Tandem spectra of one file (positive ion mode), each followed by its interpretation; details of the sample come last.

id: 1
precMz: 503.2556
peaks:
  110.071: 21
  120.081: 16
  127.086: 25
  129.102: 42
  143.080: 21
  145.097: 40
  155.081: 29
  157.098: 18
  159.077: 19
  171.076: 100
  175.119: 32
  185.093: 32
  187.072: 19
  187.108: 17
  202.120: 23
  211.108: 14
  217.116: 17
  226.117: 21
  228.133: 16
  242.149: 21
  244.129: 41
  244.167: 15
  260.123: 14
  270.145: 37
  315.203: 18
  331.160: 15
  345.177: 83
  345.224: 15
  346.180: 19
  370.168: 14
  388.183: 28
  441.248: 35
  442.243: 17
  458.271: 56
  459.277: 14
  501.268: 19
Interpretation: Fragments with one fitting formula: 171.076 C7H11N2O3+, 145.097 C6H13N2O2+, 129.102 C6H13N2O+, 120.081 C8H10N+, 110.071 C5H8N3+. Commonly read as 120.081 (phenylalanine immonium), 110.071 (histidine immonium), though other structures fit. No formula scored well. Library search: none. It comes off at 3.8 min.

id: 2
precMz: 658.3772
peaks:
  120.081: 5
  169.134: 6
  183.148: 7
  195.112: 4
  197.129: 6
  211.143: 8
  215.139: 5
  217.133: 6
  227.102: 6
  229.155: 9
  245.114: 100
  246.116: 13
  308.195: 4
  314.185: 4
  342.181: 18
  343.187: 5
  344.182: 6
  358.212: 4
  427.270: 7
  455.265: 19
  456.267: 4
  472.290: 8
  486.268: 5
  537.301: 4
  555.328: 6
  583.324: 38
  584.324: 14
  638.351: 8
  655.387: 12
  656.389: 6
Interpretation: Fragments with one fitting formula: 169.134 C9H17N2O+, 120.081 C8H10N+. No formula scored well. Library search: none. It comes off at 5.4 min.

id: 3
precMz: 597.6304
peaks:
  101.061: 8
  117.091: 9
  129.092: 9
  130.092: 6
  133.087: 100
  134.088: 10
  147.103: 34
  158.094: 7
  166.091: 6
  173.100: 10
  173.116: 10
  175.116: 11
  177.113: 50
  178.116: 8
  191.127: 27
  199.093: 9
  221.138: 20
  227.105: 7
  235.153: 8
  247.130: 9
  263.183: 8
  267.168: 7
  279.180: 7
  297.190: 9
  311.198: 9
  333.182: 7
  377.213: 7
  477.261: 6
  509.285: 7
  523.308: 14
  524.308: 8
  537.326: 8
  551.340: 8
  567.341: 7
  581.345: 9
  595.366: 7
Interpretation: Fragments with one fitting formula: 133.087 C6H13O3+, 117.091 C6H13O2+. Commonly read as 133.087 (polyethylene glycol unit), though other structures fit. No formula scored well. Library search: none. It comes off at 7.4 min.

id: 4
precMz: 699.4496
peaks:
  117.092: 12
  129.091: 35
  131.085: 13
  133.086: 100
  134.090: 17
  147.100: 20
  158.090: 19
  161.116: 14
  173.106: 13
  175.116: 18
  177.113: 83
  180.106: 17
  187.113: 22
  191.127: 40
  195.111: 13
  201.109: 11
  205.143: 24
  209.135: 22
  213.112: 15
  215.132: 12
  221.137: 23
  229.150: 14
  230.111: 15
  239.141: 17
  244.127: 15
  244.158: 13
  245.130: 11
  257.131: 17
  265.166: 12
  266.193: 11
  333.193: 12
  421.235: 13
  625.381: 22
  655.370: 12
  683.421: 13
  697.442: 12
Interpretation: Fragments with one fitting formula: 133.086 C6H13O3+, 131.085 C10H11+, 129.091 C7H13O2+. Commonly read as 133.086 (polyethylene glycol unit), though other structures fit. No formula scored well. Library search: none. It comes off at 7.5 min.

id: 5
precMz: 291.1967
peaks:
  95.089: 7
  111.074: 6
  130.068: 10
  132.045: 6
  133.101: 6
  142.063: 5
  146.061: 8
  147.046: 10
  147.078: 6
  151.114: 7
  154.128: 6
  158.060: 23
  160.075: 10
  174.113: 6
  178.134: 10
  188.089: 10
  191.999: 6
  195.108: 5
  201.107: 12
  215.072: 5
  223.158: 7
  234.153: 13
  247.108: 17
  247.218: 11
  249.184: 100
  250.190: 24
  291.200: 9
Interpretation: Ion formula probably C18H27O3+. A better scan would help confirm this. Some main peaks are unassigned, so the spectrum may be mixed. It comes off at 8.1 min.

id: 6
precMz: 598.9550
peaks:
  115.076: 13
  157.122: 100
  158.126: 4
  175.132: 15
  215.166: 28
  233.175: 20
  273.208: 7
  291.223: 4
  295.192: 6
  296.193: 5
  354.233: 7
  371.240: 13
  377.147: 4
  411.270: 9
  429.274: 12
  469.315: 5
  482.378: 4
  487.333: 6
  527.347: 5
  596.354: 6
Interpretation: Fragments with one fitting formula: 157.122 C9H17O2+, 115.076 C6H11O2+. No formula scored well. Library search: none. It comes off at 10.7 min.

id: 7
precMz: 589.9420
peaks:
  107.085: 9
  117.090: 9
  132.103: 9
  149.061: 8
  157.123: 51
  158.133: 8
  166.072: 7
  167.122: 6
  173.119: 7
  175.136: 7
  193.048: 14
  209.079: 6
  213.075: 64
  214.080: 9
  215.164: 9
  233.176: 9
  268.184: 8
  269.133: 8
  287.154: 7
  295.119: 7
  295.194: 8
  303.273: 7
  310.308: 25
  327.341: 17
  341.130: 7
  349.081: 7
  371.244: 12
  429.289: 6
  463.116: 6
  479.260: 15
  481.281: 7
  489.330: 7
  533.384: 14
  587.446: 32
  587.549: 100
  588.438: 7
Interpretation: Fragments with one fitting formula: 157.123 C9H17O2+, 107.085 C8H11+. No formula scored well. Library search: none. It comes off at 10.8 min.

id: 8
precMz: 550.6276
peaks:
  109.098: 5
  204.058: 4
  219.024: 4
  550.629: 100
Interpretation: Ion formula probably C38H80N+. It comes off at 12.2 min.

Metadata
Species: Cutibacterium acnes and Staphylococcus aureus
Instrument: maXis
Extract: methanol-water (4:1)
Material: culture XAD16 extract
Strain: KPA171202 and JE2
Medium: BHI with XAD16
Method: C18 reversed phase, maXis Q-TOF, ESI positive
Setting: anaerobic
Treatment: coculture
Project: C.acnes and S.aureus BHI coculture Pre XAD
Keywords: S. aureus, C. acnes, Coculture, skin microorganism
